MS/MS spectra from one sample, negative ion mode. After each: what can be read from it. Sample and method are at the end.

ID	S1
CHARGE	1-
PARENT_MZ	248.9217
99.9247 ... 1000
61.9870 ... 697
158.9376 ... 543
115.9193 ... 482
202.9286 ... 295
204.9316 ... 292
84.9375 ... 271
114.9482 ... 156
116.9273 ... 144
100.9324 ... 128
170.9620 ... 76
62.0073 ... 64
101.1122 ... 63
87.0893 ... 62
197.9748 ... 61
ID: Likely inorganic or metal-containing ion. (p = 0.80). Elutes at 14.6 min. CE 30.

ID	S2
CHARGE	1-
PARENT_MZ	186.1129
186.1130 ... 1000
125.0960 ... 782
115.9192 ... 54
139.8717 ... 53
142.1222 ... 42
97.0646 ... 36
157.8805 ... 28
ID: [M-H]- of C9H17NO3; best candidate, uncertain: 9-amino-9-oxononanoic acid, NC(=O)CCCCCCCC(=O)O. (p = 0.50). Elutes at 14.6 min. CE 30.
Annotated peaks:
  97.0646 C6H9O-
  125.0960 C8H13O-
  142.1222 C8H16NO-
  186.1130 C9H16NO3- precursor
Candidates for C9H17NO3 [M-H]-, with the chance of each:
  9-amino-9-oxononanoic acid, NC(=O)CCCCCCCC(=O)O, p=0.50
  8-amino-2-methyl-8-oxooctanoic acid, CC(CCCCCC(N)=O)C(=O)O, p=0.04
  none of these, p=0.46

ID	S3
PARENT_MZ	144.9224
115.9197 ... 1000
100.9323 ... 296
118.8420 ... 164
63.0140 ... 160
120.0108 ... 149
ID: Likely inorganic or metal-containing ion. (p = 0.65). Elutes at 14.6 min. CE 30.

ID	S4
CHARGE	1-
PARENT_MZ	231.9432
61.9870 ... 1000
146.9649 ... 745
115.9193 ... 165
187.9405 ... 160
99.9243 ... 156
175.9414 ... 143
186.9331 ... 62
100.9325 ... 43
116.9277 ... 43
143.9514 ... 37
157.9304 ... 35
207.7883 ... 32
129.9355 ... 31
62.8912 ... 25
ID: Likely inorganic or metal-containing ion. (p = 0.80) The spectrum may be mixed. Elutes at 14.6 min. CE 30.

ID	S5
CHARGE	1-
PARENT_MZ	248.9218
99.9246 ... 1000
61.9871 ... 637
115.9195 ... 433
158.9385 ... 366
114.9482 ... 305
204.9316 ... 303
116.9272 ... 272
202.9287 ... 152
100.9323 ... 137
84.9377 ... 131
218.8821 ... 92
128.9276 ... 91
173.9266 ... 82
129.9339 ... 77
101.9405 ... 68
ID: Likely inorganic or metal-containing ion. (p = 0.80). Elutes at 14.6 min. CE 30.

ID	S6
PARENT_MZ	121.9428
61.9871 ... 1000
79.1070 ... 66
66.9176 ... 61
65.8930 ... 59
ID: Likely inorganic or metal-containing ion. A better scan would help confirm this. (p = 0.67). Elutes at 14.6 min. CE 30.

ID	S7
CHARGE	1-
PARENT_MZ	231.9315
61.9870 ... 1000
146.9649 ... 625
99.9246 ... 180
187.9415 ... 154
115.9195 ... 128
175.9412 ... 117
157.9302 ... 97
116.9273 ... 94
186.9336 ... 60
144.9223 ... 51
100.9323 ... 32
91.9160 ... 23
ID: Likely inorganic or metal-containing ion. (p = 0.80). Elutes at 14.7 min. CE 30.

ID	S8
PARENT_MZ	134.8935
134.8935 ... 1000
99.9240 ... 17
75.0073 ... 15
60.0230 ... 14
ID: Likely inorganic or metal-containing ion. A better scan would help confirm this. (p = 0.69). Elutes at 14.7 min. CE 30.

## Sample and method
Species: Arabidopsis thaliana
Acquired on: Thermo Q Exactive HF hybrid Orbitrap
Preparation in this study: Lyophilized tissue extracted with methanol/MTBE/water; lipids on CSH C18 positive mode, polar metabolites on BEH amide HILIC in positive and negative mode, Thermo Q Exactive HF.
Material: plant tissue
Method: HILIC amide, negative mode
Dataset: Arabidopsis Nit1 knockout metabolomics
